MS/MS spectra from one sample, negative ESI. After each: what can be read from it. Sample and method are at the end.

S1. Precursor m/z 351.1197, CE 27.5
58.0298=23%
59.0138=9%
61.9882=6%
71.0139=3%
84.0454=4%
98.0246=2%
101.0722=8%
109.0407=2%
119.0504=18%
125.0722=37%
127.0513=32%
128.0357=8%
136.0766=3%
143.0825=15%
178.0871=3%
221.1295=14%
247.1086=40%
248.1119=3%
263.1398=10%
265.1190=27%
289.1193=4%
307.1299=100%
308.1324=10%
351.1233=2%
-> The ion is C16H19N2O7-. Confidence 0.98.
Peak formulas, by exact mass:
- 58.0298: C2H4NO-
- 59.0138: C2H3O2-
- 84.0454: C4H6NO-
- 101.0722: C4H9N2O-
- 119.0504: C8H7O-
- 125.0722: C6H9N2O-
- 127.0513: C5H7N2O2-
- 128.0357: C5H6NO3-
- 143.0825: C6H11N2O2-
- 221.1295: C12H17N2O2-
- 247.1086: C13H15N2O3-
- 351.1233: C16H19N2O7- (precursor)

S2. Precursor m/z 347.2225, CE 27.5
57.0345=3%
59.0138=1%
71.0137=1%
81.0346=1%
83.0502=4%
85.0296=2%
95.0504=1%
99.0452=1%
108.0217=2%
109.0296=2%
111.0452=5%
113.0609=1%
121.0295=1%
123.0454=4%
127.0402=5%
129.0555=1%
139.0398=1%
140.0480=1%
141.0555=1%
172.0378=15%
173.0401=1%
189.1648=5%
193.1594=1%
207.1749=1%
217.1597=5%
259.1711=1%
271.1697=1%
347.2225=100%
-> Likely formula C21H32O4 ([M-H]-, ion C21H31O4-). Class: Prenol lipids. Confidence 0.97.
Chance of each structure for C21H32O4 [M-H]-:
- 44% ACTG toxin B, CC(C)=CCC=C(C)C1CCC(C)(O)C1CC1=C(O)CCC(O)C1=O
- 3% Tricycloalternarene 1a, CC(CO)CCCC(C)C1=CCC2(C)OC3=C(CC12)C(=O)CCC3O
- 53% not listed
Peak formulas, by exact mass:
- 57.0345: C3H5O-
- 59.0138: C2H3O2-
- 71.0137: C3H3O2-
- 81.0346: C5H5O-
- 83.0502: C5H7O-
- 85.0296: C4H5O2-
- 95.0504: C6H7O-
- 99.0452: C5H7O2-
- 108.0217: C6H4O2-•
- 109.0296: C6H5O2-
- 111.0452: C6H7O2-
- 121.0295: C7H5O2-
- 123.0454: C7H7O2-
- 127.0402: C6H7O3-
- 139.0398: C7H7O3-
- 140.0480: C7H8O3-•
- 141.0555: C7H9O3-
- 189.1648: C14H21-
- 217.1597: C15H21O-
- 259.1711: C17H23O2- (loss of C4H8O2)
- 347.2225: C21H31O4- (precursor)

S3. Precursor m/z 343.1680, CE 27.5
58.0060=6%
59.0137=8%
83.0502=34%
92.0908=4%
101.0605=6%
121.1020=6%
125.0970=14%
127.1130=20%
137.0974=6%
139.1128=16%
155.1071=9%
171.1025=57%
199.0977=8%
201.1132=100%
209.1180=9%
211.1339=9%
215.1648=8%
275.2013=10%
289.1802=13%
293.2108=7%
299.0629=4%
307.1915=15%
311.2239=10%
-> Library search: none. No formula scored well. Losses from the precursor: HCl to 307.1915. Small ions: 139.1128 C9H15O-, 137.0974 C9H13O-, 127.1130 C8H15O-, 83.0502 C5H7O-, 59.0137 C2H3O2-.

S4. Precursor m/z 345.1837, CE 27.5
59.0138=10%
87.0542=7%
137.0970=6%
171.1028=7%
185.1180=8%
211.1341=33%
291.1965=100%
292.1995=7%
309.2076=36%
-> The ion is C18H30ClO4-.

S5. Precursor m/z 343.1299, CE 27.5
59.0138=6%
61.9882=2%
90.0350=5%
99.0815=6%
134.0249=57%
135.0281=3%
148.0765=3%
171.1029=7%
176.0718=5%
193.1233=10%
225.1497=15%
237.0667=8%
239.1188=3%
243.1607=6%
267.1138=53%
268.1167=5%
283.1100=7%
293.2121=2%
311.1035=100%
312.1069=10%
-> Likely formula C18H20N2O5 ([M-H]-, ion C18H19N2O5-).

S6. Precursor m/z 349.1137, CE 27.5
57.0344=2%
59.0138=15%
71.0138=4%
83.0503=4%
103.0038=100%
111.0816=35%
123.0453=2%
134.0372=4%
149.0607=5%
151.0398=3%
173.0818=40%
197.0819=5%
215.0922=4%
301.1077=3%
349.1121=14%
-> Likely formula C14H22O10 ([M-H]-, ion C14H21O10-). Confidence 0.78.
Peak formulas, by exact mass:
- 59.0138: C2H3O2-
- 103.0038: C3H3O4-
- 111.0816: C7H11O-
- 149.0607: C9H9O2-
- 173.0818: C8H13O4-
- 197.0819: C10H13O4-
- 349.1121: C14H21O10- (precursor)

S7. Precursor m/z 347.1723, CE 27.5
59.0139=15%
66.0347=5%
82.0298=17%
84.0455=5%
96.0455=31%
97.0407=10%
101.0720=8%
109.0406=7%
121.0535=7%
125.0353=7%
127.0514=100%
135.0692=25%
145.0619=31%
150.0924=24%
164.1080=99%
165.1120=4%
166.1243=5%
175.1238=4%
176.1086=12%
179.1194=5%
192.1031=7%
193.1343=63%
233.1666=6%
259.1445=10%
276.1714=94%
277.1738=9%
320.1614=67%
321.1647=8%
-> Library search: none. No formula scored well. Losses from the precursor: HCN to 320.1614. Small ions: 145.0619 C5H9N2O3-, 127.0514 C5H7N2O2-, 109.0406 C5H5N2O-, 101.0720 C4H9N2O-, 97.0407 C4H5N2O-, 96.0455 C5H6NO-, 84.0455 C4H6NO-, 82.0298 C4H4NO-, 66.0347 C4H4N-, 59.0139 C2H3O2-.

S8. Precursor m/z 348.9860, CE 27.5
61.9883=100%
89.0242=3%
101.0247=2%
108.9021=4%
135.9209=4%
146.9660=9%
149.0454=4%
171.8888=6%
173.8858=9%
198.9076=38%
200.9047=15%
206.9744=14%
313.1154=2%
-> Reads as inorganic or metal-containing ion. Confidence 0.65.

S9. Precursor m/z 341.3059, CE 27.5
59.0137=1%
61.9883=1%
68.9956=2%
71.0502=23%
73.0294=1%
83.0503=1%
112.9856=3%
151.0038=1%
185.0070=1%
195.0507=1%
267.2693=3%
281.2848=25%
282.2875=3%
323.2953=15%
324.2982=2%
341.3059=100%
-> The ion is C21H41O3-.

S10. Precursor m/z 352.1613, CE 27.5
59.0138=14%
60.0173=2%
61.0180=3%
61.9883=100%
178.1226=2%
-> Best ion formula, uncertain: C14H26NO9-. Confidence 0.82.
Peak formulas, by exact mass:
- 59.0138: C2H3O2-

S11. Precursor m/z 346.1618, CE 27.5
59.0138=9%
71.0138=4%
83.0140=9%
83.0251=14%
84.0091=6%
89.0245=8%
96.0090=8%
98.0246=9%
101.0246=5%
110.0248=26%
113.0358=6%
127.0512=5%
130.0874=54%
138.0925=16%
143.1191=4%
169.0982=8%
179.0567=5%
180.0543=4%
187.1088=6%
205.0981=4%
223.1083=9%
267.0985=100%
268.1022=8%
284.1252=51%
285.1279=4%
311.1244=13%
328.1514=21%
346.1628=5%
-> The ion is C14H24N3O7-. Confidence 1.00.
Peak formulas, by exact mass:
- 59.0138: C2H3O2-
- 71.0138: C3H3O2-
- 83.0140: C4H3O2-
- 83.0251: C3H3N2O-
- 84.0091: C3H2NO2-
- 89.0245: C3H5O3-
- 96.0090: C4H2NO2-
- 98.0246: C4H4NO2-
- 101.0246: C4H5O3-
- 110.0248: C5H4NO2-
- 113.0358: C4H5N2O2-
- 127.0512: C5H7N2O2-
- 130.0874: C6H12NO2-
- 138.0925: C8H12NO-
- 143.1191: C7H15N2O-
- 169.0982: C8H13N2O2-
- 179.0567: C6H11O6-
- 187.1088: C8H15N2O3-
- 205.0981: C11H13N2O2-
- 284.1252: C12H18N3O5- (loss of C2H6O2)
- 328.1514: C14H22N3O6- (loss of H2O)
- 346.1628: C14H24N3O7- (precursor)

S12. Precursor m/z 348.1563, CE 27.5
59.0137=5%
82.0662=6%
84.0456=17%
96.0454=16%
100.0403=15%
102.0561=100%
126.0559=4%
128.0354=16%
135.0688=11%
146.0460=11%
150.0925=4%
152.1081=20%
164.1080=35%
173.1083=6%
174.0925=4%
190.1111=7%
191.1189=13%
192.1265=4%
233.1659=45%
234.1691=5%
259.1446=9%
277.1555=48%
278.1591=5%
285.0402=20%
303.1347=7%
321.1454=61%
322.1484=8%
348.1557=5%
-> Best ion formula, uncertain: C17H22N3O5-. Confidence 0.57.
Peak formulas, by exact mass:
- 59.0137: C2H3O2-
- 82.0662: C5H8N-
- 84.0456: C4H6NO-
- 96.0454: C5H6NO-
- 100.0403: C4H6NO2-
- 102.0561: C4H8NO2-
- 128.0354: C5H6NO3-
- 135.0688: C8H9NO-•
- 146.0460: C5H8NO4-
- 150.0925: C9H12NO-
- 152.1081: C9H14NO-
- 164.1080: C10H14NO-
- 173.1083: C11H13N2-
- 191.1189: C11H15N2O-
- 233.1659: C14H21N2O-
- 348.1557: C17H22N3O5- (precursor)

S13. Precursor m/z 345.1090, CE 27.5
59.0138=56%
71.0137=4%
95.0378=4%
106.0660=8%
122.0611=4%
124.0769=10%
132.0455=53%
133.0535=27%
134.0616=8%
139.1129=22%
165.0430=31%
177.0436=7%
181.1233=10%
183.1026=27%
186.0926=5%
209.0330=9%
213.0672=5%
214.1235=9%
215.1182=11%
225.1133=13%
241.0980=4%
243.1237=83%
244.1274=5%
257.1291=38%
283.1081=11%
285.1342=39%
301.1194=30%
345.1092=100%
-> Likely formula C17H18N2O6 ([M-H]-, ion C17H17N2O6-).

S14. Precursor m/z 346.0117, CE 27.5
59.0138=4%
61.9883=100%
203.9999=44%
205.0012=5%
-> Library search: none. No formula scored well.

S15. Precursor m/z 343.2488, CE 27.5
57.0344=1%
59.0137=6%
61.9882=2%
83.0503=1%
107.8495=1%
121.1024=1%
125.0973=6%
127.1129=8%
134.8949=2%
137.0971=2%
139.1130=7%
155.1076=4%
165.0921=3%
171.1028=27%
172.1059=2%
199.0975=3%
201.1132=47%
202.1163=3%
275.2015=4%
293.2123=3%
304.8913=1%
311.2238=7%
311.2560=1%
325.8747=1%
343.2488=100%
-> Likely formula C19H36O5 ([M-H]-, ion C19H35O5-). Confidence 0.99.
Chance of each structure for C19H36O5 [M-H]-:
- 6% CCCCCC=CC(OC)C(O)C(O)CCCCCCCC(=O)O (in silico)
- 94% not listed
Peak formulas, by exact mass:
- 59.0137: C2H3O2-
- 125.0973: C8H13O-
- 127.1129: C8H15O-
- 137.0971: C9H13O-
- 139.1130: C9H15O-
- 155.1076: C9H15O2-
- 165.0921: C10H13O2-
- 171.1028: C9H15O3-
- 199.0975: C10H15O4-
- 201.1132: C10H17O4-
- 293.2123: C18H29O3- (loss of CH6O2)
- 311.2238: C18H31O4- (loss of CH4O)
- 343.2488: C19H35O5- (precursor)

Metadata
Source given for the study: Sedum alfredii
Acquired on: Q Exactive
Study: Reference metabolome of Sedum alfredii, several tissues, redundant spectra removed
